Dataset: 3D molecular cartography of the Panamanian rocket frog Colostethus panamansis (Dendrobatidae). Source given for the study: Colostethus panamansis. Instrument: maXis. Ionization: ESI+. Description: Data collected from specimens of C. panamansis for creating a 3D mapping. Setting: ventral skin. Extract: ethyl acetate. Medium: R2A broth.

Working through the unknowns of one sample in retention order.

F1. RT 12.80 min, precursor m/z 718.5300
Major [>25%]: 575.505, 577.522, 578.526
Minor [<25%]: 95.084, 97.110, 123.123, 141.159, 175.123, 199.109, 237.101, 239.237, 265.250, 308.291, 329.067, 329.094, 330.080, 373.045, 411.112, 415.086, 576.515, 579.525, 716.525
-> The ion is C39H77NO8P+. A better scan would help confirm this. Confidence 0.93.
Peaks:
  m/z 578.526 C33H73NO4P+
  m/z 577.522 C37H69O4+
  m/z 575.505 C37H67O4+
  m/z 308.291 C20H38NO+
  m/z 265.250 C18H33O+
  m/z 239.237 C16H31O+
  m/z 199.109 C7H20O4P+
  m/z 95.084 C7H11+

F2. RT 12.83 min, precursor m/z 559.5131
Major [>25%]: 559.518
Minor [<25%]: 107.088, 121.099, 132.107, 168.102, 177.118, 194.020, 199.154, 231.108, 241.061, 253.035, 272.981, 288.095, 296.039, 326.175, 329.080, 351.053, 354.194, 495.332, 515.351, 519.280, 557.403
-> The ion is C34H68N2NaO2+. This ion alone may not settle the call.

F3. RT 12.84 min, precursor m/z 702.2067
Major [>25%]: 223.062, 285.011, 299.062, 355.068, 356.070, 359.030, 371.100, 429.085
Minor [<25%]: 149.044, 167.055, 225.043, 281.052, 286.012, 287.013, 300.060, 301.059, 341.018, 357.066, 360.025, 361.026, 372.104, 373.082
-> Likely siloxane background ion. Confidence 0.95.

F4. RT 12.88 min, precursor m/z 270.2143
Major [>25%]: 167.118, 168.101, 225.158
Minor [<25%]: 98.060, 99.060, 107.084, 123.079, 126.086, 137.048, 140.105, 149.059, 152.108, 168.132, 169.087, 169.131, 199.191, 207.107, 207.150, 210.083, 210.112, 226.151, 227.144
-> Best ion formula, uncertain: C14H28N3O2+. A better scan would help confirm this. Confidence 0.72.
Peaks:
  m/z 225.158 C12H21N2O2+ loss of C2H7N
  m/z 207.150 C12H19N2O+ loss of C2H9NO
  m/z 168.101 C9H14NO2+
  m/z 167.118 C9H15N2O+
  m/z 152.108 C9H14NO+
  m/z 140.105 C8H14NO+
  m/z 107.084 C8H11+
  m/z 98.060 C5H8NO+

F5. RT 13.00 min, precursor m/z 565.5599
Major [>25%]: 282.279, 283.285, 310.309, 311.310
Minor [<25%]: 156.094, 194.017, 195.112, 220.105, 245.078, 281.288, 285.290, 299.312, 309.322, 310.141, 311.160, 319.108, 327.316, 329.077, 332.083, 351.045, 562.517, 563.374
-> [M+H]+ of C36H72N2O2; a weak lead is N-[2-(hexadecanoylamino)ethyl]octadecanamide, CCCCCCCCCCCCCCCCCC(=O)NCCNC(=O)CCCCCCCCCCCCCCC or something close to it. A better scan would help confirm this. Confidence 0.66.
Peaks:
  m/z 310.309 C20H40NO+
  m/z 282.279 C18H36NO+
Chance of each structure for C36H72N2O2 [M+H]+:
  N-[2-(hexadecanoylamino)ethyl]octadecanamide, CCCCCCCCCCCCCCCCCC(=O)NCCNC(=O)CCCCCCCCCCCCCCC 66%
  other 34%

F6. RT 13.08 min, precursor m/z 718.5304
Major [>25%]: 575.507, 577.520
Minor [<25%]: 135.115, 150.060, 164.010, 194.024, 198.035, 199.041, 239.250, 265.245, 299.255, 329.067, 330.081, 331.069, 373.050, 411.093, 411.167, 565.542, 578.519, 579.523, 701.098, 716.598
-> Best ion formula, uncertain: C35H76NO13+. This spectrum alone may not be enough to confirm it.

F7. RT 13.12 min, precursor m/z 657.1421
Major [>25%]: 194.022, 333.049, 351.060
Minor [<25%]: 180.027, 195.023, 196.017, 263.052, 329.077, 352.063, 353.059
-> Ranked ion formulas (unconfirmed): C29H30NaO16+ (95% of fragment height).

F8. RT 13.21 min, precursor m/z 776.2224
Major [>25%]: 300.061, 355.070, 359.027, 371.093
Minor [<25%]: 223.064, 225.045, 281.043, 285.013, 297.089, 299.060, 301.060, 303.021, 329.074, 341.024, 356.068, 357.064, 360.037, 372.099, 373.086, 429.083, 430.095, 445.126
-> Likely siloxane background ion. A better scan would help confirm this. Confidence 0.93.
